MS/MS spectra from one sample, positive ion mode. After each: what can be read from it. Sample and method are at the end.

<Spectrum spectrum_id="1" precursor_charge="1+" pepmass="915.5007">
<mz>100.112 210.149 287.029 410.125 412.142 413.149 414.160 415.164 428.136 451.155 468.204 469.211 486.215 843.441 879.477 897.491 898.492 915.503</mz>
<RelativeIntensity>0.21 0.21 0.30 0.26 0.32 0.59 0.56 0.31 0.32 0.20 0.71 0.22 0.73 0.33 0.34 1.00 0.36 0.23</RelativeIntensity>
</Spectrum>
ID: Mass differences fit H2O to 897.491, 2 H2O to 879.477. By mass alone: 100.112 C6H14N+. No formula scored well. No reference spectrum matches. Retention time: 8.3 min.

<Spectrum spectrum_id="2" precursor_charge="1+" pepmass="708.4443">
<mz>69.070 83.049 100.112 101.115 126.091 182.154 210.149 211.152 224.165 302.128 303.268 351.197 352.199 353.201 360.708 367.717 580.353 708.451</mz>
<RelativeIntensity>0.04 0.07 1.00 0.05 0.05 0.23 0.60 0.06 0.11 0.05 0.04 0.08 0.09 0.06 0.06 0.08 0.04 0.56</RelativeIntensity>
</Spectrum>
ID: By mass alone: 126.091 C7H12NO+, 100.112 C6H14N+, 83.049 C5H7O+. No formula scored well. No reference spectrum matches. Retention time: 8.3 min.

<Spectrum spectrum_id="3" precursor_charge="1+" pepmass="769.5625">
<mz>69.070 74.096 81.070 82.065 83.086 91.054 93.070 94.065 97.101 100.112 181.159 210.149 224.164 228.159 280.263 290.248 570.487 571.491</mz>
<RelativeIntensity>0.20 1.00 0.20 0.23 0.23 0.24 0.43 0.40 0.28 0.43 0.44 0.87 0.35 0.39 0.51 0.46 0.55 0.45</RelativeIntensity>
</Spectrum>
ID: By mass alone: 100.112 C6H14N+, 97.101 C7H13+, 94.065 C6H8N+, 93.070 C7H9+, 91.054 C7H7+, 83.086 C6H11+, 82.065 C5H8N+, 81.070 C6H9+, 74.096 C4H12N+, 69.070 C5H9+. No formula scored well. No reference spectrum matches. Retention time: 8.3 min.

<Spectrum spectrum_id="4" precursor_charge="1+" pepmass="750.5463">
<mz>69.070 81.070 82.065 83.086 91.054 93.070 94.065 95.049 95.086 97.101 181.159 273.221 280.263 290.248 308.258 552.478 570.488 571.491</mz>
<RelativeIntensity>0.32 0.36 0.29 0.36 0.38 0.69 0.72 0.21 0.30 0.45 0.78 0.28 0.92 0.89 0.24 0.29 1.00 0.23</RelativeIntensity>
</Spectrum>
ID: By mass alone: 97.101 C7H13+, 95.086 C7H11+, 95.049 C6H7O+, 94.065 C6H8N+, 93.070 C7H9+, 91.054 C7H7+, 83.086 C6H11+, 82.065 C5H8N+, 81.070 C6H9+, 69.070 C5H9+. Ranked ion formulas (unconfirmed): C50H72NO4+ 0.32. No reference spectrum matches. Retention time: 8.4 min.

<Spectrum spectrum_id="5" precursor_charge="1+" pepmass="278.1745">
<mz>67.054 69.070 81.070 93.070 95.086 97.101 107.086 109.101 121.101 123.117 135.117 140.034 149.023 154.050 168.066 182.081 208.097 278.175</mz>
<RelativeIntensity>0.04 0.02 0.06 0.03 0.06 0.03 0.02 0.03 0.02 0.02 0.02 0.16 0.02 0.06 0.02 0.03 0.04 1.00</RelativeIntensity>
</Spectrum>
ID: Ion C16H24NO3+, likely [M+H]+ of C16H23NO3; structure open. Retention time: 8.4 min.
Fragment ions: 67.054 = C5H7+; 69.070 = C5H9+; 81.070 = C6H9+ (C10H15NO3 lost); 93.070 = C7H9+ (C9H15NO3 lost); 95.086 = C7H11+ (C9H13NO3 lost); 97.101 = C7H13+ (C9H11NO3 lost); 107.086 = C8H11+ (C8H13NO3 lost); 109.101 = C8H13+ (C8H11NO3 lost); 121.101 = C9H13+ (C7H11NO3 lost); 123.117 = C9H15+ (C7H9NO3 lost); 135.117 = C10H15+ (C6H9NO3 lost); 140.034 = C6H6NO3+ (C10H18 lost); 149.023 = C8H5O3+ (C8H19N lost); 154.050 = C7H8NO3+ (C9H16 lost); 168.066 = C8H10NO3+ (C8H14 lost); 182.081 = C9H12NO3+ (C7H12 lost); 208.097 = C11H14NO3+ (C5H10 lost); 278.175 = C16H24NO3+ precursor
Ranked candidates for C16H23NO3 [M+H]+: Cordypyridone B, C=CC1(C)CC(C)CC(C)C1c1c(O)ccn(O)c1=O, p=0.33; CC1CC(C)C2c3c(ccn(O)c3=O)OC(C)C2(C)C1, p=0.16; C=CCC1CC(C)CC(C)C1c1c(O)ccn(O)c1=O, p=0.12; Hypocrellutin A, CC1CC(C)C2c3c(ccn(O)c3=O)OC(C)(C1)C2C, p=0.10; none of these, p=0.29

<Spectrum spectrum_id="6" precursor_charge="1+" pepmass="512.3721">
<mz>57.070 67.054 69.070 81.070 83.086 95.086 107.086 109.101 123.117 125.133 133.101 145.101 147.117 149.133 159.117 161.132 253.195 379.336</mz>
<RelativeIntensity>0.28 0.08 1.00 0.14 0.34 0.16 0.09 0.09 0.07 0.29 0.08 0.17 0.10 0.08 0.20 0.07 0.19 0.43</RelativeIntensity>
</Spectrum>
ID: Tentative composition C32H50NO4+. Retention time: 8.4 min.
Fragment ions: 57.070 = C4H9+; 67.054 = C5H7+; 69.070 = C5H9+; 81.070 = C6H9+; 83.086 = C6H11+; 95.086 = C7H11+; 107.086 = C8H11+; 109.101 = C8H13+; 123.117 = C9H15+; 125.133 = C9H17+; 133.101 = C10H13+; 145.101 = C11H13+; 147.117 = C11H15+; 149.133 = C11H17+; 159.117 = C12H15+; 161.132 = C12H17+; 253.195 = C19H25+; 379.336 = C28H43+ (C4H7NO4 lost)

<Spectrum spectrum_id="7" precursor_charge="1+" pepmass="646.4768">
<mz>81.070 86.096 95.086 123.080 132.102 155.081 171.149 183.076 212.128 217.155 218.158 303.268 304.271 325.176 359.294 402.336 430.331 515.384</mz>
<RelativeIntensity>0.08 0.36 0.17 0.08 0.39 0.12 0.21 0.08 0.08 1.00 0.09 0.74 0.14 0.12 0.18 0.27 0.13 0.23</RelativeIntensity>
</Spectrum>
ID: By mass alone: 171.149 C9H19N2O+, 155.081 C7H11N2O2+, 132.102 C6H14NO2+, 123.080 C8H11O+, 95.086 C7H11+, 86.096 C5H12N+, 81.070 C6H9+. Ranked ion formulas (unconfirmed): C37H64N3O6+ 0.20. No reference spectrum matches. Retention time: 8.4 min.

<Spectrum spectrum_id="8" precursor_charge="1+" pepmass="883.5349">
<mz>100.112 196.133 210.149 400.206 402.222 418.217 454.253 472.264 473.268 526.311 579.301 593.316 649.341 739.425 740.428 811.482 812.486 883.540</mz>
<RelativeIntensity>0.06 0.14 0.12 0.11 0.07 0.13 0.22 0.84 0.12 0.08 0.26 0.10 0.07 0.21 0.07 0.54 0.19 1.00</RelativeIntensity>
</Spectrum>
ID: By mass alone: 100.112 C6H14N+. No formula scored well. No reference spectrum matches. Retention time: 8.4 min.

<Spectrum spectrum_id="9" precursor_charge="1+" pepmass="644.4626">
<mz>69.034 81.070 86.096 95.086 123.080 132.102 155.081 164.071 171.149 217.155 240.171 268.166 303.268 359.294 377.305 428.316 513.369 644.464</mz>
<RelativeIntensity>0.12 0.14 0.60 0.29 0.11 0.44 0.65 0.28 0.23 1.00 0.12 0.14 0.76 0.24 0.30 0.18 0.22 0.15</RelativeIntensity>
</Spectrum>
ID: Ion C37H62N3O6+, likely [M+H]+ of C37H61N3O6; structure open. Retention time: 8.4 min.
Fragment ions: 69.034 = C4H5O+; 81.070 = C6H9+; 86.096 = C5H12N+; 95.086 = C7H11+; 123.080 = C8H11O+; 132.102 = C6H14NO2+; 155.081 = C7H11N2O2+; 164.071 = C9H10NO2+; 171.149 = C9H19N2O+; 217.155 = C10H21N2O3+; 240.171 = C12H22N3O2+; 268.166 = C13H22N3O3+; 303.268 = C21H35O+; 359.294 = C24H39O2+; 377.305 = C24H41O3+; 428.316 = C27H42NO3+; 513.369 = C31H49N2O4+ (C6H13NO2 lost); 644.464 = C37H62N3O6+ precursor

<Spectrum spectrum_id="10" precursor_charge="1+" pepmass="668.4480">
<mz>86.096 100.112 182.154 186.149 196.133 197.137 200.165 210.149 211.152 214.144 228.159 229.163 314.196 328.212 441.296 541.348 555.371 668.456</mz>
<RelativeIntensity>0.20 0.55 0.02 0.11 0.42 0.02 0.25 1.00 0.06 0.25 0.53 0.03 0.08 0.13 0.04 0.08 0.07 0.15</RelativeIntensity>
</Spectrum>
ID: Tentatively CCC(C)C1C(=O)OC(C(C)C)C(=O)N(C)C(CC(C)C)C(=O)OC(C(C)C)C(=O)N(C)C(C(C)C)C(=O)OC(C(C)C)C(=O)N1C or a related isomer (C35H61N3O9, [M+H]+). Retention time: 8.4 min.
Fragment ions: 86.096 = C5H12N+; 100.112 = C6H14N+; 186.149 = C10H20NO2+; 196.133 = C11H18NO2+; 200.165 = C11H22NO2+; 210.149 = C12H20NO2+; 214.144 = C11H20NO3+; 228.159 = C12H22NO3+; 314.196 = C16H28NO5+; 328.212 = C17H30NO5+; 441.296 = C23H41N2O6+; 541.348 = C28H49N2O8+ (C7H13NO lost)
Ranked candidates for C35H61N3O9 [M+H]+: Enniatin A1, CCC(C)C1C(=O)OC(C(C)C)C(=O)N(C)C(C(C)CC)C(=O)OC(C(C)C)C(=O)N(C)C(C(C)C)C(=O)OC(C(C)C)C(=O)N1C, p=0.30; CCC(C)C1C(=O)OC(C(C)C)C(=O)N(C)C(CC(C)C)C(=O)OC(C(C)C)C(=O)N(C)C(C(C)C)C(=O)OC(C(C)C)C(=O)N1C, p=0.07; Enniatin E, CCC(C)C1C(=O)OC(C(C)C)C(=O)N(C)C(C(C)C)C(=O)OC(C(C)C)C(=O)N(C)C(CC(C)C)C(=O)OC(C(C)C)C(=O)N1C, p=0.04; CCC(C)C1C(=O)OC(C(C)C)C(=O)N(C)C(C(C)C)C(=O)OC(C(C)C)C(=O)N(C)C(C(C)C)C(=O)OC(CC(C)C)C(=O)N1C, p=0.03; none of these, p=0.56

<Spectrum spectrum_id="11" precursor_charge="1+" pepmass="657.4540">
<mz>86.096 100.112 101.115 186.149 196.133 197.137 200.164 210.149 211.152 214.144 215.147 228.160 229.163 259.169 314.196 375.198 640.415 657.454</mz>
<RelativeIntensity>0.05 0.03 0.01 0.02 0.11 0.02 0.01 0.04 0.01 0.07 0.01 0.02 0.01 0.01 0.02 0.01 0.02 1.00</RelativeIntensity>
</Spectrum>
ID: By mass alone: 100.112 C6H14N+, 86.096 C5H12N+. No formula scored well. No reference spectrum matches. Retention time: 8.5 min.

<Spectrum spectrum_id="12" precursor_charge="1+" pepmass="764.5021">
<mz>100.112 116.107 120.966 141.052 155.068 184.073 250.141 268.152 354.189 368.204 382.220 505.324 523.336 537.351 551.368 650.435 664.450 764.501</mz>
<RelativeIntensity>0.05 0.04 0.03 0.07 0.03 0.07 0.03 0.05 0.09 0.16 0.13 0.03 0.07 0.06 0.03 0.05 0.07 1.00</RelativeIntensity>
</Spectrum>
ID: By mass alone: 116.107 C6H14NO+, 100.112 C6H14N+. No formula scored well. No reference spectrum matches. Retention time: 8.5 min.

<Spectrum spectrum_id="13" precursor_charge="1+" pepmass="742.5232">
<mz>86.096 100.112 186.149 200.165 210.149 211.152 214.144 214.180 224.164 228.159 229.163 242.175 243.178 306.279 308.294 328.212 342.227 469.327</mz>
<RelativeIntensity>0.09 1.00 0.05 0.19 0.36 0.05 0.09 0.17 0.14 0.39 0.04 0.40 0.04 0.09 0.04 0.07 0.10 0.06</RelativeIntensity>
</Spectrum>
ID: By mass alone: 100.112 C6H14N+, 86.096 C5H12N+. No formula scored well. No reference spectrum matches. Retention time: 8.5 min.

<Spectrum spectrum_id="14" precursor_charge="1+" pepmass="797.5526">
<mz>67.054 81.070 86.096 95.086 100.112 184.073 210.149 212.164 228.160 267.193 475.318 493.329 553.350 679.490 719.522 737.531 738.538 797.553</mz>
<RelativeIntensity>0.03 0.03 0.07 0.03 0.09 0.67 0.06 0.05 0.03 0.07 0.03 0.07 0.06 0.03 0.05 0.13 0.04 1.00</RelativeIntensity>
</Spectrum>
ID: Mass differences fit C2H4O2 to 737.531. By mass alone: 100.112 C6H14N+, 86.096 C5H12N+, 81.070 C6H9+. No formula scored well. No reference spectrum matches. Retention time: 8.5 min.

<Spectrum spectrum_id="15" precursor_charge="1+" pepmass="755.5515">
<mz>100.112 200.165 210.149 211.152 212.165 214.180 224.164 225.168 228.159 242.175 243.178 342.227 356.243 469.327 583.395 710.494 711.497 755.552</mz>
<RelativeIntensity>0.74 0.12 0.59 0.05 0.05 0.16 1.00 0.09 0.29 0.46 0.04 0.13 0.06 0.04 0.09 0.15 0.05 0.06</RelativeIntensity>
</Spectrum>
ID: Mass differences fit C2H7N to 710.494. By mass alone: 100.112 C6H14N+. No formula scored well. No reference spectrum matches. Retention time: 8.6 min.

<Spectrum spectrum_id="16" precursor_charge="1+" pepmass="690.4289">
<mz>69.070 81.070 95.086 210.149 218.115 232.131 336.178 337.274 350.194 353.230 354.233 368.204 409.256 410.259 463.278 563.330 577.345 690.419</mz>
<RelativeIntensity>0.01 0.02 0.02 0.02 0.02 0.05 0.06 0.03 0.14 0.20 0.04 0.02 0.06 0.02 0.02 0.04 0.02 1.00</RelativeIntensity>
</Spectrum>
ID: Tentatively CCC(C)C1OC(=O)C(C(C)C)N(C)C(=O)C(C(C)C)OC(=O)C(CC(C)C)N(C)C(=O)C(C(C)C)OC(=O)C(C(C)C)N(C)C1=O or a related isomer (C35H61N3O9, [M+Na]+). Retention time: 8.6 min.
Fragment ions: 69.070 = C5H9+; 81.070 = C6H9+; 95.086 = C7H11+; 210.149 = C12H20NO2+; 218.115 = C11H17NNaO2+; 232.131 = C12H19NNaO2+; 337.274 = C21H37O3+; 463.278 = C23H40N2NaO6+; 563.330 = C28H48N2NaO8+ (C7H13NO lost); 577.345 = C29H50N2NaO8+ (C6H11NO lost)
Ranked candidates for C35H61N3O9 [M+Na]+: CCC(C)C1C(=O)OC(C(C)C)C(=O)N(C)C(CC(C)C)C(=O)OC(C(C)C)C(=O)N(C)C(C(C)C)C(=O)OC(C(C)C)C(=O)N1C, p=0.04; CCC(C)C1OC(=O)C(C(C)C)N(C)C(=O)C(C(C)C)OC(=O)C(CC(C)C)N(C)C(=O)C(C(C)C)OC(=O)C(C(C)C)N(C)C1=O, p=0.04; Enniatin A1, CCC(C)C1C(=O)OC(C(C)C)C(=O)N(C)C(C(C)CC)C(=O)OC(C(C)C)C(=O)N(C)C(C(C)C)C(=O)OC(C(C)C)C(=O)N1C, p=0.03; none of these, p=0.89

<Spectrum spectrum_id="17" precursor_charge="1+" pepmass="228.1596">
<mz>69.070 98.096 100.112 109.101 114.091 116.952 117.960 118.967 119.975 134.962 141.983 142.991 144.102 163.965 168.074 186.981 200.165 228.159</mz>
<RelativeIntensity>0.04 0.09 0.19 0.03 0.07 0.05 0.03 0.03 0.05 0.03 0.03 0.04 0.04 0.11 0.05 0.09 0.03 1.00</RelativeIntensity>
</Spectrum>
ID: Tentative composition C12H22NO3+. Possibly formed in the source. Retention time: 8.6 min.
Fragment ions: 69.070 = C5H9+ (C7H13NO3 lost); 98.096 = C6H12N+ (C6H10O3 lost); 100.112 = C6H14N+ (C6H8O3 lost); 109.101 = C8H13+ (C4H9NO3 lost); 114.091 = C6H12NO+ (C6H10O2 lost); 144.102 = C7H14NO2+ (C5H8O lost); 200.165 = C11H22NO2+ (CO lost); 228.159 = C12H22NO3+ precursor

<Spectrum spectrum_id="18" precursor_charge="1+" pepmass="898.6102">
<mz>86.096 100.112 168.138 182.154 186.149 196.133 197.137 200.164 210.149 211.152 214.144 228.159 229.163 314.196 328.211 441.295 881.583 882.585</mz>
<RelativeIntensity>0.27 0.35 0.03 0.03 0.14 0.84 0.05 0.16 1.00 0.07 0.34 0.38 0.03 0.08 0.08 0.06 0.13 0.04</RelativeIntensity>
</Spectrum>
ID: Tentative composition C46H84N5O12+. Retention time: 8.6 min.
Fragment ions: 86.096 = C5H12N+; 100.112 = C6H14N+; 186.149 = C10H20NO2+; 196.133 = C11H18NO2+; 200.164 = C11H22NO2+; 210.149 = C12H20NO2+; 214.144 = C11H20NO3+; 228.159 = C12H22NO3+; 314.196 = C16H28NO5+; 328.211 = C17H30NO5+; 441.295 = C23H41N2O6+; 881.583 = C46H81N4O12+ (NH3 lost)

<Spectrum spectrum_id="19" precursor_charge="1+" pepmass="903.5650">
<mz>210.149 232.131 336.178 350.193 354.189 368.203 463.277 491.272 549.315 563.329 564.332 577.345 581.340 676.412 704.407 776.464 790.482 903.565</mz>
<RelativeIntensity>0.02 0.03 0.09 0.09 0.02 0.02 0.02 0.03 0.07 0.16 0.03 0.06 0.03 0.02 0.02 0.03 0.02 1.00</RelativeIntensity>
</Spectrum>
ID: No formula scored well. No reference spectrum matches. Retention time: 8.6 min.

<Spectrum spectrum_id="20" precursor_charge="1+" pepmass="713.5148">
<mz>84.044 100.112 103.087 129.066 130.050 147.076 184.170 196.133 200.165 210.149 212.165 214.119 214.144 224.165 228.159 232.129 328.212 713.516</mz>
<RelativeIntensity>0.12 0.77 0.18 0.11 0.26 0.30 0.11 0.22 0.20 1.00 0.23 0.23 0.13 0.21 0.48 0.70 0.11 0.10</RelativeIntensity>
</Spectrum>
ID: By mass alone: 147.076 C5H11N2O3+, 130.050 C5H8NO3+, 129.066 C5H9N2O2+, 103.087 C4H11N2O+, 100.112 C6H14N+, 84.044 C4H6NO+. No formula scored well. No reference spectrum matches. Retention time: 8.8 min.

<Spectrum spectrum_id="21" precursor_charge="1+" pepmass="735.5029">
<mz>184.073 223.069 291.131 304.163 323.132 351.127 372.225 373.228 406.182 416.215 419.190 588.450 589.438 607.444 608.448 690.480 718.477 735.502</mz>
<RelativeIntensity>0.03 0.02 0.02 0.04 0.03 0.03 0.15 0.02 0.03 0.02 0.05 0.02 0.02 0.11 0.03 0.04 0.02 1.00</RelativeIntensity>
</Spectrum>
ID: Mass differences fit NH3 to 718.477, CH3NO to 690.480. No formula scored well. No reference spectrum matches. Retention time: 8.8 min.

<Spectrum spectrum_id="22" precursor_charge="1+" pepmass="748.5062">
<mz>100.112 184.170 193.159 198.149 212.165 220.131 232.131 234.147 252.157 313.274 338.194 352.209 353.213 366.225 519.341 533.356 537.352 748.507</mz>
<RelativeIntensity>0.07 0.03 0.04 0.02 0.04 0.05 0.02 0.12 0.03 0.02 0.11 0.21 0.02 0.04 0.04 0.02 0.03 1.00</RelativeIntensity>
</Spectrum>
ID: By mass alone: 100.112 C6H14N+. No formula scored well. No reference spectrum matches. Retention time: 8.8 min.

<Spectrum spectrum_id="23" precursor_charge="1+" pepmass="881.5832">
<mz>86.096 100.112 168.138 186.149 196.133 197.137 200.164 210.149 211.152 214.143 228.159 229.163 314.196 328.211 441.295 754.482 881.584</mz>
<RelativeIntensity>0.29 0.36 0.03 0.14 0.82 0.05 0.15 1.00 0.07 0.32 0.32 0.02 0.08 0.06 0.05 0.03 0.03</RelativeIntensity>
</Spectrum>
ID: By mass alone: 100.112 C6H14N+, 86.096 C5H12N+. No formula scored well. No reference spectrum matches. Retention time: 8.8 min.

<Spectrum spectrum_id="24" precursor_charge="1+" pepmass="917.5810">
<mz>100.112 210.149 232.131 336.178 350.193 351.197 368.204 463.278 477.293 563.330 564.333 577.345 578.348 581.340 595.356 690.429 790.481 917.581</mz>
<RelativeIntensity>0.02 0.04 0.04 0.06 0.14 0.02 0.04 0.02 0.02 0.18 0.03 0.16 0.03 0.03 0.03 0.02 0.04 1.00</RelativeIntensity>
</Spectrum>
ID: Tentatively CC(C)CC1C(=O)OC(C(C)C)C(=O)N(C)C(CC(C)C)C(=O)OC(C(C)C)C(=O)N(C)C(C(C)C)C(=O)OC(C(C)C)C(=O)N(C)C(CC(C)C)C(=O)OC(C(C)C)C(=O)N1C or a related isomer (C47H82N4O12, [M+Na]+). Class: Peptidomimetics. Retention time: 8.8 min.
Fragment ions: 100.112 = C6H14N+; 210.149 = C12H20NO2+; 232.131 = C12H19NNaO2+; 690.429 = C35H61N3NaO9+; 790.481 = C40H69N3NaO11+ (C7H13NO lost); 917.581 = C47H82N4NaO12+ precursor
Ranked candidates for C47H82N4O12 [M+Na]+: CC(C)CC1C(=O)OC(C(C)C)C(=O)N(C)C(CC(C)C)C(=O)OC(C(C)C)C(=O)N(C)C(C(C)C)C(=O)OC(C(C)C)C(=O)N(C)C(CC(C)C)C(=O)OC(C(C)C)C(=O)N1C, p=0.15; none of these, p=0.85

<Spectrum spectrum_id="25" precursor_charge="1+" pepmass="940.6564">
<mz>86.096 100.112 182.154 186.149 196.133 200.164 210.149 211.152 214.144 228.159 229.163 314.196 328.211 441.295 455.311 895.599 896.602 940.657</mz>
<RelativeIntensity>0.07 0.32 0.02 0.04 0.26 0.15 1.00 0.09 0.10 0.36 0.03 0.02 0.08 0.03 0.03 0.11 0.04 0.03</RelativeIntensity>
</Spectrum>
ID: Ion C49H90N5O12+, likely [M+NH4]+ of C49H86N4O12; structure open. Class: Peptidomimetics. Retention time: 8.8 min.
Fragment ions: 86.096 = C5H12N+; 100.112 = C6H14N+; 186.149 = C10H20NO2+; 196.133 = C11H18NO2+; 200.164 = C11H22NO2+; 210.149 = C12H20NO2+; 214.144 = C11H20NO3+; 228.159 = C12H22NO3+; 328.211 = C17H30NO5+; 895.599 = C47H83N4O12+ (C2H7N lost); 940.657 = C49H90N5O12+ precursor

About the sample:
Species: Alternaria
Acquired on: Q Exactive
Preparation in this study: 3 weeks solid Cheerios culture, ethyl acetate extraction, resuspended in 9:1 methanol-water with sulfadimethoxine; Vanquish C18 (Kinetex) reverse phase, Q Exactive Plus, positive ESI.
Material: fungal culture extract
Time: 3 weeks
Method: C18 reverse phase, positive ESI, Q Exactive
Extract: ethyl acetate
Data set: Chemical and Genetic Fungal Diversity
MassIVE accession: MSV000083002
